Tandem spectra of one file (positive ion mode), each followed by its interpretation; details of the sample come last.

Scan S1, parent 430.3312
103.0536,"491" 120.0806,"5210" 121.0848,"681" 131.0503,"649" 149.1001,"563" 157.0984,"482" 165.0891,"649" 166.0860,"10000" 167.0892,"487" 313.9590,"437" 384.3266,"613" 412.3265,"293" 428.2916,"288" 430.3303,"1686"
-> Tentatively the lipid FA 18:1 amide of phenylalanine (C27H43NO3, [M+H]+). Confidence 0.52. Elutes at 607 s.
Peaks: 103.0536: C8H7+ | 120.0806: C8H10N+ | 166.0860: C9H12NO2+ | 384.3266: C26H42NO+ loss of CH2O2 | 430.3303: precursor

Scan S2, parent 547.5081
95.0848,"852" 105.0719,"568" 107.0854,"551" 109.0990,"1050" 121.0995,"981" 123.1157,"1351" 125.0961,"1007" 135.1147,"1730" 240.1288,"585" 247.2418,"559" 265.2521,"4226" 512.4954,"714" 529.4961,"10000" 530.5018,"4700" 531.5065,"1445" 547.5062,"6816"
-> Tentatively the lipid FA 36:3;O (C36H66O3, [M+H]+). Confidence 0.51. Elutes at 608 s.
Peaks: 95.0848: C7H11+ | 107.0854: C8H11+ | 125.0961: C8H13O+ | 247.2418: C18H31+ | 265.2521: C18H33O+ | 529.4961: C36H65O2+ loss of H2O | 547.5062: precursor

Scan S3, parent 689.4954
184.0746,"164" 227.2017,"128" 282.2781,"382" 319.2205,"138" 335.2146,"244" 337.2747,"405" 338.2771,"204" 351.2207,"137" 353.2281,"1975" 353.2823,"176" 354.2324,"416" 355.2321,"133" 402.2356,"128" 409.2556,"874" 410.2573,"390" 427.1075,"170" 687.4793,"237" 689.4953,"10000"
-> Best ion formula, uncertain: C39H70NaO8+. The call may need more than this one scan. Confidence 0.55. Elutes at 614 s.
Peaks: 227.2017: C14H27O2+ | 337.2747: C21H37O3+ | 409.2556: C21H38NaO6+ | 689.4953: precursor

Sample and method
Source: Homo sapiens
MS platform: maXis
Study design: Fecal samples from people with cystic fibrosis were profiled by LC-MS for GNPS analysis.
Material: feces
Clinical group: cystic fibrosis
Project: CF Fecal study
Tags: cystic fibrosis, fecal
